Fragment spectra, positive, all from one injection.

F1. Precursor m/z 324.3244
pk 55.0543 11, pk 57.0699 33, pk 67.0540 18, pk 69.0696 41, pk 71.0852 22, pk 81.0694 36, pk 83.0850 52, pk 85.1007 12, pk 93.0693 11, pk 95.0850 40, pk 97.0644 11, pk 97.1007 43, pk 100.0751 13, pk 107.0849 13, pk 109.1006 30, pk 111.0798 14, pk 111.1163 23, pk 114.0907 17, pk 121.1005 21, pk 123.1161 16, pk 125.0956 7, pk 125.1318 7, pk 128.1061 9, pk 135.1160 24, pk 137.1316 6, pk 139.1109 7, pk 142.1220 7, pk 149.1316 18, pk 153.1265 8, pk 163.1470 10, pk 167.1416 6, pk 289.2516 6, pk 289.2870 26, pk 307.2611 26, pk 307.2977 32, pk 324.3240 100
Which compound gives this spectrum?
Likely the lipid FA 21:1 amide (C21H41NO, [M+H]+). (p = 0.75). tR 720 s.
Fragment ions: 55.0543 C4H7+; 57.0699 C4H9+; 67.0540 C5H7+; 69.0696 C5H9+; 71.0852 C5H11+; 81.0694 C6H9+; 83.0850 C6H11+; 85.1007 C6H13+; 93.0693 C7H9+; 95.0850 C7H11+; 97.0644 C6H9O+; 97.1007 C7H13+; 100.0751 C5H10NO+; 107.0849 C8H11+; 109.1006 C8H13+; 111.0798 C7H11O+; 111.1163 C8H15+; 114.0907 C6H12NO+; 121.1005 C9H13+; 123.1161 C9H15+; 125.0956 C8H13O+ loss of C13H29N; 125.1318 C9H17+ loss of C12H25NO; 128.1061 C7H14NO+ loss of C14H28; 135.1160 C10H15+ loss of C11H27NO; 137.1316 C10H17+ loss of C11H25NO; 139.1109 C9H15O+ loss of C12H27N; 142.1220 C8H16NO+ loss of C13H26; 149.1316 C11H17+ loss of C10H25NO; 153.1265 C10H17O+ loss of C11H25N; 163.1470 C12H19+ loss of C9H23NO; 167.1416 C11H19O+ loss of C10H23N; 289.2870 C21H37+ loss of H2O + NH3; 307.2977 C21H39O+ loss of NH3; 324.3240 C21H42NO+ (precursor)

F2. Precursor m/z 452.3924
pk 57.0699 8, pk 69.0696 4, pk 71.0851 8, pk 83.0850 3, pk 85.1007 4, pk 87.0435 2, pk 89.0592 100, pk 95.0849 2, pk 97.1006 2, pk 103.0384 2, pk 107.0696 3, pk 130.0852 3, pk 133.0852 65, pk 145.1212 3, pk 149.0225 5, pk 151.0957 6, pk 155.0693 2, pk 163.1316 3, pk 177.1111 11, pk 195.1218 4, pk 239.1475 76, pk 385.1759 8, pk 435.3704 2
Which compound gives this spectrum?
[M+NH4]+ of C24H50O6; probably CCCCCCCCCCCCCCOCCOCCOCCOCCOCCO or a near isomer. Likely class: Organooxygen compounds. (p = 0.74). tR 721 s.
Fragment ions: 57.0699 C4H9+; 69.0696 C5H9+; 71.0851 C5H11+; 151.0957 C6H15O4+; 195.1218 C8H19O5+; 239.1475 C10H23O6+
Structure candidates for C24H50O6 [M+NH4]+, most likely first: CCCCCCCCCCCCCCOCCOCCOCCOCCOCCO 74%; something else 26%

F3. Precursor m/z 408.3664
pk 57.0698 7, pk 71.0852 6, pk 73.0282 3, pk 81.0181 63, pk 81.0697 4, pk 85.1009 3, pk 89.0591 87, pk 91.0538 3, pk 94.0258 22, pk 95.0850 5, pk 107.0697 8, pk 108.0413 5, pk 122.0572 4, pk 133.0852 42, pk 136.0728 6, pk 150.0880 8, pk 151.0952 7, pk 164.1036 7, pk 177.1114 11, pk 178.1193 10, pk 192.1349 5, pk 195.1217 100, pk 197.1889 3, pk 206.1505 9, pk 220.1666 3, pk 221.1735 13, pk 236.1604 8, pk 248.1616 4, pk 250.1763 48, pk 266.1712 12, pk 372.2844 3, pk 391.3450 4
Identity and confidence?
[M+NH4]+ of C22H46O5; a weak lead is 2-[2-[2-(2-tetradecoxyethoxy)ethoxy]ethoxy]ethanol, CCCCCCCCCCCCCCOCCOCCOCCOCCO or something close to it. (p = 0.50). tR 721 s.
Fragment ions: 57.0698 C4H9+; 71.0852 C5H11+; 81.0181 CH5O4+; 81.0697 C6H9+; 95.0850 C7H11+; 107.0697 C4H11O3+; 151.0952 C6H15O4+; 195.1217 C8H19O5+; 221.1735 C11H25O4+ loss of C11H25NO
Structure candidates for C22H46O5 [M+NH4]+, most likely first: 2-[2-[2-(2-tetradecoxyethoxy)ethoxy]ethoxy]ethanol, CCCCCCCCCCCCCCOCCOCCOCCOCCO 24%; something else 76%

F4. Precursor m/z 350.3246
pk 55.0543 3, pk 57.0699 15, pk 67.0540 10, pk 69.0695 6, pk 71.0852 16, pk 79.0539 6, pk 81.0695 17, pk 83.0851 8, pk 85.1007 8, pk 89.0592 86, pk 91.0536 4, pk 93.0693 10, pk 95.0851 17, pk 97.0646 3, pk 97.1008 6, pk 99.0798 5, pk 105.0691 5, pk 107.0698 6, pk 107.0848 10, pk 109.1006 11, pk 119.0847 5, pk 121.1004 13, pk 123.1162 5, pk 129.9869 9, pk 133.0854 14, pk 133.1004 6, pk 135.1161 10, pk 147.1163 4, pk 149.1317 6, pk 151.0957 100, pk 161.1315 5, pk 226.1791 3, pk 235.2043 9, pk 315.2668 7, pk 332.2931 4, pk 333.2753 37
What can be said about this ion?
Tentative composition C19H44NO4+. This spectrum alone may not be enough to confirm it. (p = 0.73). tR 721 s.
Fragment ions: 57.0699 C4H9+; 67.0540 C5H7+; 69.0695 C5H9+; 71.0852 C5H11+; 79.0539 C6H7+; 81.0695 C6H9+; 83.0851 C6H11+; 85.1007 C6H13+; 93.0693 C7H9+; 95.0851 C7H11+; 97.1008 C7H13+; 99.0798 C6H11O+; 105.0691 C8H9+; 107.0698 C4H11O3+; 107.0848 C8H11+; 109.1006 C8H13+; 119.0847 C9H11+; 121.1004 C9H13+; 123.1162 C9H15+; 133.1004 C10H13+; 135.1161 C10H15+; 149.1317 C11H17+; 151.0957 C6H15O4+ loss of C13H29N; 161.1315 C12H17+ loss of C7H27NO4
Structure candidates for C19H40O4 [M+NH4]+, most likely first: 2-[2-(2-tridecoxyethoxy)ethoxy]ethanol, CCCCCCCCCCCCCOCCOCCOCCO 24%; 2-[2-(2-tridecan-2-yloxyethoxy)ethoxy]ethanol, CCCCCCCCCCCC(C)OCCOCCOCCO 3%; 2-[2-[2-(11-methyldodecoxy)ethoxy]ethoxy]ethanol, CC(C)CCCCCCCCCCOCCOCCOCCO 3%; something else 70%

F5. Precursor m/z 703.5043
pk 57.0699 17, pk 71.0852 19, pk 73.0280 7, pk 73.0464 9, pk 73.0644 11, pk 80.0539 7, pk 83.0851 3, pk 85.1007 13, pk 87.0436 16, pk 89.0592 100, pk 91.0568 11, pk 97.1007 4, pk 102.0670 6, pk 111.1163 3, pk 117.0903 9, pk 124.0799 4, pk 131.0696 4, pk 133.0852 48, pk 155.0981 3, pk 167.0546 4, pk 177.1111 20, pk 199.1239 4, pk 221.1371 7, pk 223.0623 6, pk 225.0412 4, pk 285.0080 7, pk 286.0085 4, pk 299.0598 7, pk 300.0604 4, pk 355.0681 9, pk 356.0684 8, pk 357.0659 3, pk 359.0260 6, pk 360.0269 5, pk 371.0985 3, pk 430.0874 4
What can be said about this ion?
Likely siloxane background ion. This scan alone may not settle the call. (p = 0.93). tR 723 s.

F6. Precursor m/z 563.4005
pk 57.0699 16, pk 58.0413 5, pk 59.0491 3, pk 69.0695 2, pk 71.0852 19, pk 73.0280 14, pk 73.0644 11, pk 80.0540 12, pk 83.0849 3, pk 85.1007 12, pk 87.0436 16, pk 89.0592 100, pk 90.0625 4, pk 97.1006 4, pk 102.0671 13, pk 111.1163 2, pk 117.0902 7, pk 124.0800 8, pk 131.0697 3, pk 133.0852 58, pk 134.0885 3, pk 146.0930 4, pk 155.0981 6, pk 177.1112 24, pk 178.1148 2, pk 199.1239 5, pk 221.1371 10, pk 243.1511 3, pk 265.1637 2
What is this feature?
Small ions: 133.0852 C6H13O3+, 117.0902 C6H13O2+, 89.0592 C4H9O2+, 87.0436 C4H7O2+, 85.1007 C6H13+, 73.0644 C4H9O+, 73.0280 C3H5O2+, 71.0852 C5H11+, 57.0699 C4H9+. Commonly read as 133.0852 (polyethylene glycol unit), 89.0592 (polyethylene glycol unit), though other structures fit. tR 724 s.

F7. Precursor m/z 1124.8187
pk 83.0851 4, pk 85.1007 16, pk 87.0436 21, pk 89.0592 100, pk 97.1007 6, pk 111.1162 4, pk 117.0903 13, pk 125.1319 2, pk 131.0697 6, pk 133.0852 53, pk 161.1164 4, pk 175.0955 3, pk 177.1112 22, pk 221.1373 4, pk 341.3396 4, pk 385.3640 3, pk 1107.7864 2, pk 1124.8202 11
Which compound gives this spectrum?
[M+NH4]+ of C56H114O20; a weak lead is CCCCCCCCCCCCCCCCCCOCCOCCOCCOCCOCCOCCOCCOCCOCCOCCOCCOCCOCCOCCOCCOCCOCCOCCOCCO or something close to it. (p = 0.51). tR 729 s.
Fragment ions: 83.0851 C6H11+; 85.1007 C6H13+; 87.0436 C4H7O2+; 89.0592 C4H9O2+; 97.1007 C7H13+; 117.0903 C6H13O2+; 131.0697 C6H11O3+; 133.0852 C6H13O3+; 177.1112 C8H17O4+; 341.3396 C22H45O2+; 1124.8202 C56H118NO20+ (precursor)
Structure candidates for C56H114O20 [M+NH4]+, most likely first: CCCCCCCCCCCCCCCCCCOCCOCCOCCOCCOCCOCCOCCOCCOCCOCCOCCOCCOCCOCCOCCOCCOCCOCCOCCO 41%; something else 59%

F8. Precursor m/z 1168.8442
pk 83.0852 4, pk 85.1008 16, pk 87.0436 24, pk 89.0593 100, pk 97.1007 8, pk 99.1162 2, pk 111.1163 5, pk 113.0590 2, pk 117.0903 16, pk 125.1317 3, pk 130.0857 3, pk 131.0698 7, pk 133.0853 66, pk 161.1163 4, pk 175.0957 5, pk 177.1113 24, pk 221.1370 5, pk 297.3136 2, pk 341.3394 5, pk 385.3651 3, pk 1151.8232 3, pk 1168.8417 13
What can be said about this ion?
[M+NH4]+ of C58H118O21; a weak lead is CCCCCCCCCCCCCCCCCCOCCOCCOCCOCCOCCOCCOCCOCCOCCOCCOCCOCCOCCOCCOCCOCCOCCOCCOCCOCCO or something close to it. (p = 0.53). tR 730 s.
Fragment ions: 83.0852 C6H11+; 85.1008 C6H13+; 87.0436 C4H7O2+; 89.0593 C4H9O2+; 97.1007 C7H13+; 111.1163 C8H15+; 117.0903 C6H13O2+; 131.0698 C6H11O3+; 133.0853 C6H13O3+; 161.1163 C8H17O3+; 175.0957 C8H15O4+; 177.1113 C8H17O4+; 221.1370 C10H21O5+; 341.3394 C22H45O2+; 1168.8417 C58H122NO21+ (precursor)
Structure candidates for C58H118O21 [M+NH4]+, most likely first: CCCCCCCCCCCCCCCCCCOCCOCCOCCOCCOCCOCCOCCOCCOCCOCCOCCOCCOCCOCCOCCOCCOCCOCCOCCOCCO 53%; something else 47%

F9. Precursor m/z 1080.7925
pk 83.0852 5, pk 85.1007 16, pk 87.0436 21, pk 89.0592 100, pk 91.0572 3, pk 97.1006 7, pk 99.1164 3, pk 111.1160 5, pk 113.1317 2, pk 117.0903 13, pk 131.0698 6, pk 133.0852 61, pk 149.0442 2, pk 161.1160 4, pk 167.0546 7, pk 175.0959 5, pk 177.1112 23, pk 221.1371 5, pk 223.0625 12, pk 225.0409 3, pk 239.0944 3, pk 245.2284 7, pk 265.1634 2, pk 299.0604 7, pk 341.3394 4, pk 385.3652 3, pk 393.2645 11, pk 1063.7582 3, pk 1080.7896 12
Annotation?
Likely formula C54H110O19 ([M+NH4]+, ion C54H114NO19+). Likely class: Organooxygen compounds. (p = 0.85). tR 731 s.
Fragment ions: 83.0852 C6H11+; 85.1007 C6H13+; 87.0436 C4H7O2+; 89.0592 C4H9O2+; 97.1006 C7H13+; 111.1160 C8H15+; 117.0903 C6H13O2+; 131.0698 C6H11O3+; 133.0852 C6H13O3+; 167.0546 C5H11O6+; 175.0959 C8H15O4+; 177.1112 C8H17O4+; 221.1371 C10H21O5+; 223.0625 C14H9NO2+•; 341.3394 C22H45O2+; 393.2645 C26H35NO2+•; 1080.7896 C54H114NO19+ (precursor)
Structure candidates for C54H110O19 [M+NH4]+, most likely first: CCCCCCCCCCCCCCCCCCOCCOCCOCCOCCOCCOCCOCCOCCOCCOCCOCCOCCOCCOCCOCCOCCOCCOCCO 48%; something else 52%

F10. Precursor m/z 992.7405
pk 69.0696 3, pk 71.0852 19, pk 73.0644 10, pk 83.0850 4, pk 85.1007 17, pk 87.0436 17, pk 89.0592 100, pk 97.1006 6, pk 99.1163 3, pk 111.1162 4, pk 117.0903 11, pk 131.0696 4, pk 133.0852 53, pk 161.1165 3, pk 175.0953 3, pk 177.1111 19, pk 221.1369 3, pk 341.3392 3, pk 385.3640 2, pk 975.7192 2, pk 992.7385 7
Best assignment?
[M+NH4]+ of C50H102O17; a weak lead is CCCCCCCCCCCCCCCCCCOCCOCCOCCOCCOCCOCCOCCOCCOCCOCCOCCOCCOCCOCCOCCOCCO or something close to it. (p = 0.52). tR 732 s.
Fragment ions: 71.0852 C5H11+; 73.0644 C4H9O+; 83.0850 C6H11+; 85.1007 C6H13+; 87.0436 C4H7O2+; 89.0592 C4H9O2+; 97.1006 C7H13+; 111.1162 C8H15+; 117.0903 C6H13O2+; 131.0696 C6H11O3+; 133.0852 C6H13O3+; 177.1111 C8H17O4+; 992.7385 C50H106NO17+ (precursor)
Structure candidates for C50H102O17 [M+NH4]+, most likely first: CCCCCCCCCCCCCCCCCCOCCOCCOCCOCCOCCOCCOCCOCCOCCOCCOCCOCCOCCOCCOCCOCCO 52%; CC(C)CCCCCCCCCCCCCCCOCCOCCOCCOCCOCCOCCOCCOCCOCCOCCOCCOCCOCCOCCOCCOCCO 4%; something else 44%

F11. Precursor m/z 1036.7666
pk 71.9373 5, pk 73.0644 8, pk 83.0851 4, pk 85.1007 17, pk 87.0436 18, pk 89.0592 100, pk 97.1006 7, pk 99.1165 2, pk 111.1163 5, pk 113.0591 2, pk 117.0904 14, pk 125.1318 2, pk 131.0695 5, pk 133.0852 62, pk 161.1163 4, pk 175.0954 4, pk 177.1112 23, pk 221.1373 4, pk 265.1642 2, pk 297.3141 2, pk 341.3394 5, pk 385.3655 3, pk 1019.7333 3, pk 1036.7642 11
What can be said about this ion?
Likely formula C52H106O18 ([M+NH4]+, ion C52H110NO18+). (p = 0.83). tR 732 s.
Fragment ions: 73.0644 C4H9O+; 83.0851 C6H11+; 85.1007 C6H13+; 87.0436 C4H7O2+; 89.0592 C4H9O2+; 97.1006 C7H13+; 111.1163 C8H15+; 117.0904 C6H13O2+; 131.0695 C6H11O3+; 133.0852 C6H13O3+; 161.1163 C8H17O3+; 177.1112 C8H17O4+; 221.1373 C10H21O5+; 341.3394 C22H45O2+; 1036.7642 C52H110NO18+ (precursor)
Structure candidates for C52H106O18 [M+NH4]+, most likely first: CCCCCCCCCCCCCCCCCCOCCOCCOCCOCCOCCOCCOCCOCCOCCOCCOCCOCCOCCOCCOCCOCCOCCO 48%; something else 52%

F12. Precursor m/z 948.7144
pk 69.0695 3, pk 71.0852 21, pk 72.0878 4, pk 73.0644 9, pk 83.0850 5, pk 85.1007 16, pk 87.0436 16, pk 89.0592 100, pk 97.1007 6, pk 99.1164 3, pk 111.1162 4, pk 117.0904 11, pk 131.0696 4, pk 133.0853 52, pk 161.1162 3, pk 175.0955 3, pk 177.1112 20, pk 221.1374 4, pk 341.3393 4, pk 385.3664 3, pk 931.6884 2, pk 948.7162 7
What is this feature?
Likely formula C48H98O16 ([M+NH4]+, ion C48H102NO16+). (p = 0.88). tR 733 s.
Fragment ions: 71.0852 C5H11+; 73.0644 C4H9O+; 83.0850 C6H11+; 85.1007 C6H13+; 87.0436 C4H7O2+; 89.0592 C4H9O2+; 97.1007 C7H13+; 117.0904 C6H13O2+; 133.0853 C6H13O3+; 177.1112 C8H17O4+; 341.3393 C22H45O2+; 948.7162 C48H102NO16+ (precursor)
Structure candidates for C48H98O16 [M+NH4]+, most likely first: CCCCCCCCCCCCCCCCCCOCCOCCOCCOCCOCCOCCOCCOCCOCCOCCOCCOCCOCCOCCOCCO 48%; something else 52%

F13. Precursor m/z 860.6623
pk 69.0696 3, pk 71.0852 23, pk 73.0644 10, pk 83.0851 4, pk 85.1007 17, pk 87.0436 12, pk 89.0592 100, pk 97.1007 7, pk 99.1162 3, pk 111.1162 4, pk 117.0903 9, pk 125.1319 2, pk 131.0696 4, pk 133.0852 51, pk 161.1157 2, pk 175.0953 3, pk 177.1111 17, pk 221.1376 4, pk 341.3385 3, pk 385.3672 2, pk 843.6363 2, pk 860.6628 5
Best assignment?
[M+NH4]+ of C44H90O14; a weak lead is CCCCCCCCCCCCCCCCCCOCCOCCOCCOCCOCCOCCOCCOCCOCCOCCOCCOCCOCCO or something close to it. (p = 0.50). tR 734 s.
Fragment ions: 71.0852 C5H11+; 73.0644 C4H9O+; 83.0851 C6H11+; 85.1007 C6H13+; 87.0436 C4H7O2+; 89.0592 C4H9O2+; 97.1007 C7H13+; 117.0903 C6H13O2+; 133.0852 C6H13O3+; 177.1111 C8H17O4+; 860.6628 C44H94NO14+ (precursor)
Structure candidates for C44H90O14 [M+NH4]+, most likely first: CCCCCCCCCCCCCCCCCCOCCOCCOCCOCCOCCOCCOCCOCCOCCOCCOCCOCCOCCO 50%; something else 50%

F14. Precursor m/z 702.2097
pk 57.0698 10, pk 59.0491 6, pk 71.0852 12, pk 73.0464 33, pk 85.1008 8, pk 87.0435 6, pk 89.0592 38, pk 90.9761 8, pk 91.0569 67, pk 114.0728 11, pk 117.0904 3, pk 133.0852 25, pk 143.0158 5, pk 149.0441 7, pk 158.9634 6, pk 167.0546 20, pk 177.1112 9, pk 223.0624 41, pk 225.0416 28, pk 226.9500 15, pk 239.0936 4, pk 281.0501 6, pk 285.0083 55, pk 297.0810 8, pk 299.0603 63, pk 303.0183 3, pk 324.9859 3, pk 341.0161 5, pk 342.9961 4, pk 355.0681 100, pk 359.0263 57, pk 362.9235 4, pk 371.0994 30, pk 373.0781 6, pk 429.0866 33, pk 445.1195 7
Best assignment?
Likely siloxane background ion. (p = 0.95). tR 735 s.

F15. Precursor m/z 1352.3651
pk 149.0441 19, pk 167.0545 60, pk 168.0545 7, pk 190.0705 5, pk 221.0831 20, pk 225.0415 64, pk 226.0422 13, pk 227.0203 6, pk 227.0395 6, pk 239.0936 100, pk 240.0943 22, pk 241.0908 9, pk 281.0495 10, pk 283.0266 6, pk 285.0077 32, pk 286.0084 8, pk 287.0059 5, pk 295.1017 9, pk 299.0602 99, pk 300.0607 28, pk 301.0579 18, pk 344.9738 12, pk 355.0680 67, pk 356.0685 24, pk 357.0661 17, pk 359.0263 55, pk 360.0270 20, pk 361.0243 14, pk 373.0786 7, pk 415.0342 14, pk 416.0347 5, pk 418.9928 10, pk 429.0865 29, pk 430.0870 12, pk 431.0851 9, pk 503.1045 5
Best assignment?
Likely siloxane background ion. (p = 0.95). tR 735 s.

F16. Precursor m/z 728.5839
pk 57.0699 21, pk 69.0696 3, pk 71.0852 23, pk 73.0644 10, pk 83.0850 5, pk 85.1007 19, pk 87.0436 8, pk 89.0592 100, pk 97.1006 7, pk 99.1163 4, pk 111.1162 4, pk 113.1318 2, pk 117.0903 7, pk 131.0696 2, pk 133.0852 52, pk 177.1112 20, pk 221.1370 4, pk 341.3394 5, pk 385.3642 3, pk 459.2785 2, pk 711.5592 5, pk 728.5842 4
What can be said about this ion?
[M+NH4]+ of C38H78O11; a weak lead is CCCCCCCCCCCCCCCCCCOCCOCCOCCOCCOCCOCCOCCOCCOCCOCCO or something close to it. Likely class: Organooxygen compounds. (p = 0.69). tR 736 s.
Fragment ions: 57.0699 C4H9+; 71.0852 C5H11+; 73.0644 C4H9O+; 83.0850 C6H11+; 85.1007 C6H13+; 87.0436 C4H7O2+; 97.1006 C7H13+; 117.0903 C6H13O2+; 341.3394 C22H45O2+; 711.5592 C38H79O11+ loss of NH3; 728.5842 C38H82NO11+ (precursor)
Structure candidates for C38H78O11 [M+NH4]+, most likely first: CCCCCCCCCCCCCCCCCCOCCOCCOCCOCCOCCOCCOCCOCCOCCOCCO 69%; something else 31%

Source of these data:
Run type: blank
Method: laboratory 30
Study: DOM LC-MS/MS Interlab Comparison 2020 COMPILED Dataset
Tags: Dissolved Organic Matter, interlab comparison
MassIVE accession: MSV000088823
